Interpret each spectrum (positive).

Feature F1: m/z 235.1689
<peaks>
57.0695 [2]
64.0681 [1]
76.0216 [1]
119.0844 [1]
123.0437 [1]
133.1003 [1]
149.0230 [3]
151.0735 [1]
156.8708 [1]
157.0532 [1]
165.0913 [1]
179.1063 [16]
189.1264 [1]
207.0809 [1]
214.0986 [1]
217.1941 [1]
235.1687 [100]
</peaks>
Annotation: [M+H]+ of C15H22O2; best candidate, uncertain: CCc1ccc(C(=O)OC(CC)C(C)C)cc1. Estimated probability 0.52. Elutes at 18.7 min.
Peak assignments: 57.0695 C4H9+ (C11H14O2 lost); 119.0844 C9H11+ (C6H12O2 lost); 123.0437 C7H7O2+ (C8H16 lost); 133.1003 C10H13+ (C5H10O2 lost); 165.0913 C10H13O2+ (C5H10 lost); 179.1063 C11H15O2+ (C4H8 lost); 189.1264 C13H17O+ (C2H6O lost); 235.1687 C15H23O2+ precursor
Candidates for C15H22O2 [M+H]+, with the chance of each: CCc1ccc(C(=O)OC(CC)C(C)C)cc1 0.52; other 0.48

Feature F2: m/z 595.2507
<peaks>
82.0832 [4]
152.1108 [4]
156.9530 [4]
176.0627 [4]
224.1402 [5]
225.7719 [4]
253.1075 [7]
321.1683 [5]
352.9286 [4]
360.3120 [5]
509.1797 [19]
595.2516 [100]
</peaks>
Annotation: Best ion formula, uncertain: C31H40NaO10+. This ion alone may not settle the call. Elutes at 18.8 min.

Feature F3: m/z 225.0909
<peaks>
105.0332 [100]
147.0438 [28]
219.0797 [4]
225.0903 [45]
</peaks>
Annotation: [M+H]+ of C15H12O2, probably Dibenzoylmethane, O=C(CC(=O)c1ccccc1)c1ccccc1. Likely class: Linear 1,3-diarylpropanoids. Estimated probability 0.75. Elutes at 18.9 min.
Peak assignments: 105.0332 C7H5O+ benzoyl; 147.0438 C9H7O2+ (piece *C(=O)CC(=O)c1ccccc1); 225.0903 C15H13O2+ precursor
Candidates for C15H12O2 [M+H]+, with the chance of each: Dibenzoylmethane, O=C(CC(=O)c1ccccc1)c1ccccc1 0.75; other 0.25

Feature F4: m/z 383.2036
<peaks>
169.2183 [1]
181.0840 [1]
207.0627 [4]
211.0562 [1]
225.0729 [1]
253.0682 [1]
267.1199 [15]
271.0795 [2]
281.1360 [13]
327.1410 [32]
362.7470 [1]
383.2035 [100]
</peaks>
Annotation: [M+Na]+ of C18H32O7, probably Tributyl citrate, CCCCOC(=O)CC(O)(CC(=O)OCCCC)C(=O)OCCCC. Likely class: Carboxylic acids and derivatives. Estimated probability 0.88. Elutes at 19.2 min.
Peak assignments: 207.0627 C9H12NaO4+ (C9H20O3 lost); 253.0682 C10H14NaO6+ (C8H18O lost); 267.1199 C12H20NaO5+ (C6H12O2 lost); 281.1360 C13H22NaO5+ (C5H10O2 lost); 327.1410 C14H24NaO7+ (C4H8 lost); 383.2035 C18H32NaO7+ precursor
Candidates for C18H32O7 [M+Na]+, with the chance of each: Tributyl citrate, CCCCOC(=O)CC(O)(CC(=O)OCCCC)C(=O)OCCCC 0.88; tris(2-methylpropyl) 2-hydroxypropane-1,2,3-tricarboxylate, CC(C)COC(=O)CC(O)(CC(=O)OCC(C)C)C(=O)OCC(C)C 0.06; other 0.06

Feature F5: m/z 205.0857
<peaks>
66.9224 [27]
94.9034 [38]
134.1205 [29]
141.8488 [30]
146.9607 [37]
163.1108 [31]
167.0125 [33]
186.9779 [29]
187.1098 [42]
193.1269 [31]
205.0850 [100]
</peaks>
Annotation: Best ion formula, uncertain: C12H13O3+. A better scan would help confirm this. Elutes at 19.3 min.

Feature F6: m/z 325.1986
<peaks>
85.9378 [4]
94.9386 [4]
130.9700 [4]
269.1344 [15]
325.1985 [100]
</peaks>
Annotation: Best ion formula, uncertain: C16H30NaO5+. Elutes at 19.9 min.

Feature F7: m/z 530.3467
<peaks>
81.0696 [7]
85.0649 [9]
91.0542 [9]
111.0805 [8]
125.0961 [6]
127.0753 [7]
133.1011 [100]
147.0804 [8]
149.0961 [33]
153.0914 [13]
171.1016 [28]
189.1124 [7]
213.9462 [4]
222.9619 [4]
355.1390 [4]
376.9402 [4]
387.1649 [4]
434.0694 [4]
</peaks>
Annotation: C31H48NO6+; most likely C31H44O6 as [M+NH4]+. No structure assigned. Likely class: Benzene and substituted derivatives. Estimated probability 0.86. Elutes at 20.1 min.
Peak assignments: 81.0696 C6H9+; 85.0649 C5H9O+; 91.0542 C7H7+; 111.0805 C7H11O+; 125.0961 C8H13O+; 127.0753 C7H11O2+; 133.1011 C10H13+; 147.0804 C10H11O+; 149.0961 C10H13O+; 153.0914 C9H13O2+; 171.1016 C9H15O3+; 189.1124 C9H17O4+

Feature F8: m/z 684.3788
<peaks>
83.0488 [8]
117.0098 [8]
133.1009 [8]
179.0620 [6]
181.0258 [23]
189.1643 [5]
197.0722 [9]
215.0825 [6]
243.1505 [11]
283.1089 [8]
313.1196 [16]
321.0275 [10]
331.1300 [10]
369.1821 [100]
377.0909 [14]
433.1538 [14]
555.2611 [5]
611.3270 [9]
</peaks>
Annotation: By mass alone: 133.1009 C10H13+, 83.0488 C5H7O+. Tentative formulas, best first: C35H60NO8P2+ (97% of fragment height). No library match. Elutes at 20.3 min.

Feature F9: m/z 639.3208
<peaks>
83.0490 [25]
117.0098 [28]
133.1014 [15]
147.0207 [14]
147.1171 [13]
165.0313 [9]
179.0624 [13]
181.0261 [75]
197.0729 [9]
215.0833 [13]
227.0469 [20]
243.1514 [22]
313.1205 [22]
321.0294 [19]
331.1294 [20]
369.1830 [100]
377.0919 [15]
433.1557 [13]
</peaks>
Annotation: By mass alone: 147.1171 C11H15+, 133.1014 C10H13+, 83.0490 C5H7O+. No formula scored well. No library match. Elutes at 20.5 min.

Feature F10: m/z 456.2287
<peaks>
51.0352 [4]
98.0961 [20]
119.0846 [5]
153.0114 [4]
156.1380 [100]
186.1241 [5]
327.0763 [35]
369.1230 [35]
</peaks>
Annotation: By mass alone: 156.1380 C9H18NO+, 98.0961 C6H12N+. No formula scored well. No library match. Elutes at 20.7 min.

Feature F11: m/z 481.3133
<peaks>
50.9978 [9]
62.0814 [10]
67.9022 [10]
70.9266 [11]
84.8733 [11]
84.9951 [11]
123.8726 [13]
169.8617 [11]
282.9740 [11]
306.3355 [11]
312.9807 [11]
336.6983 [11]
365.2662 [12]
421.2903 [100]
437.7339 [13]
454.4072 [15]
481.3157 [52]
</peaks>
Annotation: The ion is C25H46NaO7+. A better scan would help confirm this. Elutes at 20.8 min.

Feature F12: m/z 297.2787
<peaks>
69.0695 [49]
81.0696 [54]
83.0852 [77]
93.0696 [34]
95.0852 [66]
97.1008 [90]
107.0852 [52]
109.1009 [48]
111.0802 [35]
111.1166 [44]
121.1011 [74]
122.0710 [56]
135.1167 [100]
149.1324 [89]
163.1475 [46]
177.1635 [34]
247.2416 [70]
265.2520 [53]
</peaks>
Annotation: Tentatively the lipid FA 18:1 methyl ester (C19H36O2, [M+H]+). Estimated probability 0.64. Elutes at 20.8 min.
Peak assignments: 69.0695 C5H9+; 81.0696 C6H9+; 83.0852 C6H11+; 93.0696 C7H9+; 95.0852 C7H11+; 97.1008 C7H13+; 107.0852 C8H11+ (C11H26O2 lost); 109.1009 C8H13+ (C11H24O2 lost); 111.0802 C7H11O+ (C12H26O lost); 111.1166 C8H15+ (C11H22O2 lost); 121.1011 C9H13+ (C10H24O2 lost); 135.1167 C10H15+ (C9H22O2 lost); 149.1324 C11H17+ (C8H20O2 lost); 163.1475 C12H19+ (C7H18O2 lost); 247.2416 C18H31+ (CH6O2 lost); 265.2520 C18H33O+ (CH4O lost)

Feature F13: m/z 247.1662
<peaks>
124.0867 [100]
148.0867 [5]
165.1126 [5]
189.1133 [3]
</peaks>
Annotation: Best ion formula, uncertain: C12H19N6+. Estimated probability 0.74. Elutes at 21.2 min.
Peak assignments: 124.0867 C6H10N3+ (C6H9N3 lost); 148.0867 C8H10N3+ (C4H9N3 lost); 165.1126 C8H13N4+ (C4H6N2 lost)

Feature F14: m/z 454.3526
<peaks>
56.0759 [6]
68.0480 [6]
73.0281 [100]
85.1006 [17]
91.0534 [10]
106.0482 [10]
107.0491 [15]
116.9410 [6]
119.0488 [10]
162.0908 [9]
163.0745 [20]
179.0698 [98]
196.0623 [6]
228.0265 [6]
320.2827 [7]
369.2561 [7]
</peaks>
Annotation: C26H48NO5+; most likely C26H44O5 as [M+NH4]+. No structure assigned. Estimated probability 0.70. Elutes at 21.3 min.
Peak assignments: 73.0281 C3H5O2+; 85.1006 C6H13+; 91.0534 C7H7+; 107.0491 C7H7O+; 119.0488 C8H7O+; 162.0908 C10H12NO+; 163.0745 C10H11O2+; 179.0698 C10H11O3+

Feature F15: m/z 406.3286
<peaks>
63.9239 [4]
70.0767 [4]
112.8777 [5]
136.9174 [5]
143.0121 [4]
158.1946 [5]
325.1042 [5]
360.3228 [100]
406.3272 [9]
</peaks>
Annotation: C23H45NNaO3+; most likely C23H45NO3 as [M+Na]+. No structure assigned. Estimated probability 0.74. Elutes at 21.3 min.
Peak assignments: 360.3228 C22H43NNaO+ (CH2O2 lost); 406.3272 C23H45NNaO3+ precursor
Candidates for C23H45NO3 [M+Na]+, with the chance of each: Serinolamide A, CCCCCCCCCCCCCC=CCCC(=O)N(C)C(CO)COC 0.21; 11-(dodecanoylamino)undecanoic acid, CCCCCCCCCCCC(=O)NCCCCCCCCCCC(=O)O 0.04; other 0.75

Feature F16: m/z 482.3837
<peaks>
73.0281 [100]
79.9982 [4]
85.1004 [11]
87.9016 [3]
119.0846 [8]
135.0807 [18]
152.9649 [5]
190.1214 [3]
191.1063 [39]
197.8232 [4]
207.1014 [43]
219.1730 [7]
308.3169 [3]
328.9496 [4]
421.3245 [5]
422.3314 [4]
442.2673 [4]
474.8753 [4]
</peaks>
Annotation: Best ion formula, uncertain: C28H52NO5+. This ion alone may not settle the call. Estimated probability 0.65. Elutes at 21.7 min.
Peak assignments: 73.0281 C3H5O2+; 85.1004 C6H13+; 119.0846 C9H11+; 135.0807 C9H11O+; 191.1063 C12H15O2+; 207.1014 C12H15O3+; 219.1730 C15H23O+

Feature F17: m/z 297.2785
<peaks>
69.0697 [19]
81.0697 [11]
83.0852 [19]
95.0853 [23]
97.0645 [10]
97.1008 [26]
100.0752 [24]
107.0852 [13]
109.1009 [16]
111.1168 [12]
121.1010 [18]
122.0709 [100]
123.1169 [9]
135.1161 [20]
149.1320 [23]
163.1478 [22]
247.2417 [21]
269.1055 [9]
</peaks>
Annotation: The ion is C19H37O2+. Estimated probability 0.99. Elutes at 21.8 min.
Peak assignments: 69.0697 C5H9+; 81.0697 C6H9+; 83.0852 C6H11+; 95.0853 C7H11+; 97.0645 C6H9O+; 97.1008 C7H13+; 107.0852 C8H11+ (C11H26O2 lost); 109.1009 C8H13+ (C11H24O2 lost); 111.1168 C8H15+ (C11H22O2 lost); 121.1010 C9H13+ (C10H24O2 lost); 123.1169 C9H15+ (C10H22O2 lost); 135.1161 C10H15+ (C9H22O2 lost); 149.1320 C11H17+ (C8H20O2 lost); 163.1478 C12H19+ (C7H18O2 lost); 247.2417 C18H31+ (CH6O2 lost)

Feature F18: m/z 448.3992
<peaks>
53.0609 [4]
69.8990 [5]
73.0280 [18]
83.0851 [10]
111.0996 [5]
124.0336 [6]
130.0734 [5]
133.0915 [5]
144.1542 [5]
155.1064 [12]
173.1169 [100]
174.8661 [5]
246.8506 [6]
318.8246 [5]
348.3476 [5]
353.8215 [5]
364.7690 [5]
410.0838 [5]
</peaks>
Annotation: By mass alone: 173.1169 C9H17O3+, 155.1064 C9H15O2+, 83.0851 C6H11+, 73.0280 C3H5O2+. Tentative formulas, best first: C25H54NO5+ (37% of fragment height). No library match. Elutes at 21.8 min.

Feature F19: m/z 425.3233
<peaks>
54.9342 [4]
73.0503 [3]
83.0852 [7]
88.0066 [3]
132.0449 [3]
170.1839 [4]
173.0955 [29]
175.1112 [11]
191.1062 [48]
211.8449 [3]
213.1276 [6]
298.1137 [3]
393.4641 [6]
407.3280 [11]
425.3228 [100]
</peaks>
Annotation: By mass alone: 83.0852 C6H11+. Tentative formulas, best first: C23H46NaO5+ (53% of fragment height). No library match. Elutes at 21.9 min.

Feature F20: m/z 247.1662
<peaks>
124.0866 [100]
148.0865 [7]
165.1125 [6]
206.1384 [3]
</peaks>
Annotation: Best ion formula, uncertain: C12H19N6+. Estimated probability 0.74. Elutes at 21.9 min.
Peak assignments: 124.0866 C6H10N3+ (C6H9N3 lost); 148.0865 C8H10N3+ (C4H9N3 lost); 165.1125 C8H13N4+ (C4H6N2 lost)

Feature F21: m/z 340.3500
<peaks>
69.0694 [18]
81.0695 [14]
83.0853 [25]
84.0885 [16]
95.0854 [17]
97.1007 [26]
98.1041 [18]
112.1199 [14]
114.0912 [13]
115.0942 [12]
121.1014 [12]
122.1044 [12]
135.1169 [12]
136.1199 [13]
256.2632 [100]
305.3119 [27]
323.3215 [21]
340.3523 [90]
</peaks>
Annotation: Losses from the precursor: H2O + NH3 to 305.3119. By mass alone: 135.1169 C10H15+, 121.1014 C9H13+, 114.0912 C6H12NO+, 97.1007 C7H13+, 95.0854 C7H11+, 83.0853 C6H11+, 81.0695 C6H9+, 69.0694 C5H9+. No formula scored well. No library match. Elutes at 22.1 min.

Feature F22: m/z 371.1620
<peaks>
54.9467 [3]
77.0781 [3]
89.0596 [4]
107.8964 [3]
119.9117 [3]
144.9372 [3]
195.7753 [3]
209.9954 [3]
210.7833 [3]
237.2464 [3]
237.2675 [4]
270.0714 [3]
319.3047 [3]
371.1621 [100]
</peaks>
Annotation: Reads as siloxane background ion. A better scan would help confirm this. Estimated probability 0.93. Elutes at 22.2 min.

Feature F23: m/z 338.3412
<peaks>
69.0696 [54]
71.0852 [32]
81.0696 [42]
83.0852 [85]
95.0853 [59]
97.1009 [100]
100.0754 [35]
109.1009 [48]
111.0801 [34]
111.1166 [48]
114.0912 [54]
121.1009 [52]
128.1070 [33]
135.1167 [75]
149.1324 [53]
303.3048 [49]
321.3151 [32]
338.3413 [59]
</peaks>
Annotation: C22H44NO+; most likely C22H43NO as [M+H]+. No structure assigned. Likely class: Fatty Acyls. Estimated probability 0.97. Elutes at 22.3 min.
Peak assignments: 69.0696 C5H9+; 71.0852 C5H11+; 81.0696 C6H9+; 83.0852 C6H11+; 95.0853 C7H11+; 97.1009 C7H13+; 100.0754 C5H10NO+; 109.1009 C8H13+; 111.0801 C7H11O+; 111.1166 C8H15+; 114.0912 C6H12NO+; 121.1009 C9H13+; 128.1070 C7H14NO+; 135.1167 C10H15+; 149.1324 C11H17+ (C11H27NO lost); 303.3048 C22H39+ (H2O + NH3 lost); 321.3151 C22H41O+ (NH3 lost); 338.3413 C22H44NO+ precursor

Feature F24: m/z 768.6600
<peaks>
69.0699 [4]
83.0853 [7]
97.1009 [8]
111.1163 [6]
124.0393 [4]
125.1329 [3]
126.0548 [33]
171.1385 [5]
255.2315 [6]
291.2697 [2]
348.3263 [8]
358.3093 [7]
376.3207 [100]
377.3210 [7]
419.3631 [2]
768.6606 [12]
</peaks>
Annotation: Best ion formula, uncertain: C48H86N3O4+. Estimated probability 0.57. Elutes at 22.3 min.
Peak assignments: 69.0699 C5H9+; 83.0853 C6H11+; 97.1009 C7H13+; 111.1163 C8H15+; 124.0393 C6H6NO2+; 126.0548 C6H8NO2+; 171.1385 C10H19O2+; 255.2315 C16H31O2+; 348.3263 C23H42NO+; 358.3093 C24H40NO+; 376.3207 C24H42NO2+; 768.6606 C48H86N3O4+ precursor

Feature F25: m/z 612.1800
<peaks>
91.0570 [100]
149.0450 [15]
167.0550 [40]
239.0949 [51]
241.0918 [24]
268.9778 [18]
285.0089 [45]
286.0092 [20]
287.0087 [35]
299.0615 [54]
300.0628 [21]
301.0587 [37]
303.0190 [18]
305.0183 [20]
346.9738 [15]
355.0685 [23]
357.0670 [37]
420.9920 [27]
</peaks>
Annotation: Reads as siloxane background ion. A better scan would help confirm this. Estimated probability 0.93. Elutes at 22.6 min.

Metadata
Source given for the study: environmental samples
Acquired on: Q Exactive
Study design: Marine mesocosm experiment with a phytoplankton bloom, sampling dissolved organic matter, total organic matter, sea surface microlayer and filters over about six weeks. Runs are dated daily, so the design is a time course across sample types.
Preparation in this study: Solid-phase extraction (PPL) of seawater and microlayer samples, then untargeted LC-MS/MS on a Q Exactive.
Material: sea surface microlayer
Setting: seaspray mesocosm
Extract: solid-phase extraction (PPL)
Dataset: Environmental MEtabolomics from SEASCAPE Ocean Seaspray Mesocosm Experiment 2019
